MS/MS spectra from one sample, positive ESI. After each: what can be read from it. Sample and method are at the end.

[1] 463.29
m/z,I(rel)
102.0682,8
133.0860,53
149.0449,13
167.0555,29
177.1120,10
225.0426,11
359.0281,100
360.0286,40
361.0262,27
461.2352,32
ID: Likely siloxane background ion. (p = 0.95). RT 6.0 min.

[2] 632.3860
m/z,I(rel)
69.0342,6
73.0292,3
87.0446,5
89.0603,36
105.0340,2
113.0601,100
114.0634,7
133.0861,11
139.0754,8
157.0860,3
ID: By mass alone: 113.0601 C6H9O2+, 89.0603 C4H9O2+, 69.0342 C4H5O+. RT 6.1 min.

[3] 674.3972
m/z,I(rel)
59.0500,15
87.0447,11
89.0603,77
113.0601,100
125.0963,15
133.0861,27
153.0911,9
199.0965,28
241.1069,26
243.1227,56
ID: By mass alone: 125.0963 C8H13O+, 113.0601 C6H9O2+, 89.0603 C4H9O2+, 87.0447 C4H7O2+, 59.0500 C3H7O+. RT 6.0 min.

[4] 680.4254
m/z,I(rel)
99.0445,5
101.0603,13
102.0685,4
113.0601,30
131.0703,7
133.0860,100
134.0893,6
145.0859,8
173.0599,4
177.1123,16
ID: By mass alone: 113.0601 C6H9O2+, 101.0603 C5H9O2+, 99.0445 C5H7O2+. RT 6.0 min.

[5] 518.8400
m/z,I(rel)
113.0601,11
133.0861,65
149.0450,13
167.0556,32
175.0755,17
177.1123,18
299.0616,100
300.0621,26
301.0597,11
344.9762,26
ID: By mass alone: 149.0450 C5H9O5+, 113.0601 C6H9O2+. RT 6.0 min.

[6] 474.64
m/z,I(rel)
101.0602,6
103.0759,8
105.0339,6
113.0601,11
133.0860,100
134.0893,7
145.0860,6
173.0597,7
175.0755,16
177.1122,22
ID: By mass alone: 113.0601 C6H9O2+, 103.0759 C5H11O2+, 101.0602 C5H9O2+. RT 6.0 min.

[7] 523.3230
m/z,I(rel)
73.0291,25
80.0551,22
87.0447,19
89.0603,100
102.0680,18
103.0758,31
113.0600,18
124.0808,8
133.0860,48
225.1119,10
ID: By mass alone: 113.0600 C6H9O2+, 103.0758 C5H11O2+, 89.0603 C4H9O2+, 87.0447 C4H7O2+, 73.0291 C3H5O2+. RT 6.1 min.

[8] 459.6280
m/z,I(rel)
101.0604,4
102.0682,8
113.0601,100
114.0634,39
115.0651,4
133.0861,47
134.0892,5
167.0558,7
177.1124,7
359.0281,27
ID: By mass alone: 113.0601 C6H9O2+. RT 6.0 min.

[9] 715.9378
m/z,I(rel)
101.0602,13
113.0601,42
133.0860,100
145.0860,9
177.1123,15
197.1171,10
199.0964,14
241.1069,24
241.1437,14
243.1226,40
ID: By mass alone: 113.0601 C6H9O2+, 101.0602 C5H9O2+. RT 6.1 min.

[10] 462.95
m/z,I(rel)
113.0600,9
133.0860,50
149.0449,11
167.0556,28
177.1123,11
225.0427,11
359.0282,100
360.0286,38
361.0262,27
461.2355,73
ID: Likely metal adduct ion. (p = 0.92). RT 6.0 min.

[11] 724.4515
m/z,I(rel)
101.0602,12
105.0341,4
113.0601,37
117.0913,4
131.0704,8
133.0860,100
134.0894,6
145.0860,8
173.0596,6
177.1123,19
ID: By mass alone: 131.0704 C6H11O3+, 113.0601 C6H9O2+, 101.0602 C5H9O2+. RT 6.1 min.

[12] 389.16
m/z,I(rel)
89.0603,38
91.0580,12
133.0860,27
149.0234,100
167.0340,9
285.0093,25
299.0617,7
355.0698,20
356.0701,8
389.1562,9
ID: By mass alone: 89.0603 C4H9O2+. RT 6.1 min.

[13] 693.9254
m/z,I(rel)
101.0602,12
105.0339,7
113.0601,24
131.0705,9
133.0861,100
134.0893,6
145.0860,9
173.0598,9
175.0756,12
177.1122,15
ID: By mass alone: 131.0705 C6H11O3+, 113.0601 C6H9O2+, 101.0602 C5H9O2+. RT 6.0 min.

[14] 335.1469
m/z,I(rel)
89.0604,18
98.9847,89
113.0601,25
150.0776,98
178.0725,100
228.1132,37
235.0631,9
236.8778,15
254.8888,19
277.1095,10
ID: By mass alone: 113.0601 C6H9O2+, 89.0604 C4H9O2+. RT 6.0 min.

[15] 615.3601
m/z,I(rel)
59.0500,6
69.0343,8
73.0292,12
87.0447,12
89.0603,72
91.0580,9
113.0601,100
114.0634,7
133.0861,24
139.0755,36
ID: By mass alone: 113.0601 C6H9O2+, 89.0603 C4H9O2+, 87.0447 C4H7O2+, 73.0292 C3H5O2+, 69.0343 C4H5O+. RT 6.0 min.

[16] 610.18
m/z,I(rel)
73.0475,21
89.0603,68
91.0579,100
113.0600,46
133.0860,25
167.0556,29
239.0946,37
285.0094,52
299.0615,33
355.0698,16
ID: By mass alone: 113.0600 C6H9O2+, 89.0603 C4H9O2+. RT 6.1 min.

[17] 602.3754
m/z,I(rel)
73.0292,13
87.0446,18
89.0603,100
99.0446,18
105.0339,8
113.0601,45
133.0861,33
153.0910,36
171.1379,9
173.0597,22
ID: By mass alone: 113.0601 C6H9O2+, 99.0446 C5H7O2+, 89.0603 C4H9O2+, 87.0446 C4H7O2+, 73.0292 C3H5O2+. RT 6.0 min.

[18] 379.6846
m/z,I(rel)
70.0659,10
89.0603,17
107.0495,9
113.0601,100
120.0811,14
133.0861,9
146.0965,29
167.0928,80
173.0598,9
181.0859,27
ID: By mass alone: 120.0811 C8H10N+, 113.0601 C6H9O2+, 107.0495 C7H7O+, 89.0603 C4H9O2+, 70.0659 C4H8N+. RT 6.1 min.

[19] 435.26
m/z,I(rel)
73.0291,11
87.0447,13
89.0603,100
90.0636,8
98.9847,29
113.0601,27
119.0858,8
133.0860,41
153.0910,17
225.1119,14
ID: By mass alone: 119.0858 C9H11+, 113.0601 C6H9O2+, 89.0603 C4H9O2+, 87.0447 C4H7O2+, 73.0291 C3H5O2+. RT 6.0 min.

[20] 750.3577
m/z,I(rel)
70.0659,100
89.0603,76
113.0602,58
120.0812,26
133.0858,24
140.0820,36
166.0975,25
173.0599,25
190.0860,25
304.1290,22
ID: By mass alone: 120.0812 C8H10N+, 113.0602 C6H9O2+, 89.0603 C4H9O2+, 70.0659 C4H8N+. RT 6.0 min.

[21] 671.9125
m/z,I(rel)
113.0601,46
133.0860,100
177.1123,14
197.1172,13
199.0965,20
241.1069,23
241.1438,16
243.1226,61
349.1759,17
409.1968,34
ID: By mass alone: 113.0601 C6H9O2+. RT 6.0 min.

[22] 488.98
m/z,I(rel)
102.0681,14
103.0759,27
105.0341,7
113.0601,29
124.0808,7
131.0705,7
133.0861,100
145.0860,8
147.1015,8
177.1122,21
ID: By mass alone: 131.0705 C6H11O3+, 113.0601 C6H9O2+, 103.0759 C5H11O2+. RT 6.1 min.

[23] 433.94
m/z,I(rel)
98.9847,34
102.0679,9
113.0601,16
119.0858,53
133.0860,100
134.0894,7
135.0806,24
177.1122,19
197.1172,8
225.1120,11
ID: By mass alone: 119.0858 C9H11+, 113.0601 C6H9O2+. RT 5.9 min.

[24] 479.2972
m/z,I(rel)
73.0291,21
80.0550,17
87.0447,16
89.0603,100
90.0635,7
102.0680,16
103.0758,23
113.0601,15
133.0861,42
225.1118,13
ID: By mass alone: 113.0601 C6H9O2+, 103.0758 C5H11O2+, 89.0603 C4H9O2+, 87.0447 C4H7O2+, 73.0291 C3H5O2+. RT 5.9 min.

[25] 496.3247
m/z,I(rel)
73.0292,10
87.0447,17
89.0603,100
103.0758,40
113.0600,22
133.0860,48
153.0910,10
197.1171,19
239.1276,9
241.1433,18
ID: By mass alone: 113.0600 C6H9O2+, 103.0758 C5H11O2+, 89.0603 C4H9O2+, 87.0447 C4H7O2+, 73.0292 C3H5O2+. RT 5.9 min.

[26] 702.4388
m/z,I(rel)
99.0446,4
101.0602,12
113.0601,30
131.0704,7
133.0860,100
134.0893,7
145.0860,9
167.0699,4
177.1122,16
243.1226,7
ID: By mass alone: 113.0601 C6H9O2+, 101.0602 C5H9O2+. RT 6.0 min.

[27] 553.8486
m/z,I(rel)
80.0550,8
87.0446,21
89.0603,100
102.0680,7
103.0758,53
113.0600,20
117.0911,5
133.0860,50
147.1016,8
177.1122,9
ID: By mass alone: 117.0911 C6H13O2+, 113.0600 C6H9O2+, 103.0758 C5H11O2+, 89.0603 C4H9O2+, 87.0446 C4H7O2+. RT 6.1 min.

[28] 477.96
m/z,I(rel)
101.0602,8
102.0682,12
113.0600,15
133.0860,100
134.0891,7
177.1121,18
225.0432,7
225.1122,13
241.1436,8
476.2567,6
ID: By mass alone: 113.0600 C6H9O2+, 101.0602 C5H9O2+. RT 6.1 min.

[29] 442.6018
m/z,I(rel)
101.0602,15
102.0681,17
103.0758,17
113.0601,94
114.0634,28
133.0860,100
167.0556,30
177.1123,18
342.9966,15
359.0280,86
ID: By mass alone: 113.0601 C6H9O2+, 103.0758 C5H11O2+, 101.0602 C5H9O2+. RT 6.0 min.

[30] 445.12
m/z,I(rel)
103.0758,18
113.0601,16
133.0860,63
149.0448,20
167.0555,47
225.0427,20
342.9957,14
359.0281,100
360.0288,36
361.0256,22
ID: Likely siloxane background ion. (p = 0.95). RT 5.9 min.

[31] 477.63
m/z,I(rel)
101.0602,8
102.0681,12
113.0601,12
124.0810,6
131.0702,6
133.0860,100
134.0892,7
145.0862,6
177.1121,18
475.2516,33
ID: By mass alone: 145.0862 C7H13O3+, 113.0601 C6H9O2+, 101.0602 C5H9O2+. RT 6.1 min.

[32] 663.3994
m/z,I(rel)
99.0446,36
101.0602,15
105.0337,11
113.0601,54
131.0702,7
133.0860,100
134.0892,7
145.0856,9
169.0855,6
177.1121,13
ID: By mass alone: 113.0601 C6H9O2+, 101.0602 C5H9O2+, 99.0446 C5H7O2+. RT 6.0 min.

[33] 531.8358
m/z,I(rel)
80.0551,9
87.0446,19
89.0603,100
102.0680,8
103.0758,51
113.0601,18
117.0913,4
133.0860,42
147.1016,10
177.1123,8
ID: By mass alone: 113.0601 C6H9O2+, 103.0758 C5H11O2+, 89.0603 C4H9O2+, 87.0446 C4H7O2+. RT 6.1 min.

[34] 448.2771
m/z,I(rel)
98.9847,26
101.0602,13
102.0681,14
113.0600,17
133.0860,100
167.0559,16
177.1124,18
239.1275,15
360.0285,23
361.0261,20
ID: By mass alone: 113.0600 C6H9O2+, 101.0602 C5H9O2+. RT 5.9 min.

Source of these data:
Sample origin: Theonella swinhoei
Acquired on: Q Exactive
Strain: yellow chemotype
Material: whole sponge
Project: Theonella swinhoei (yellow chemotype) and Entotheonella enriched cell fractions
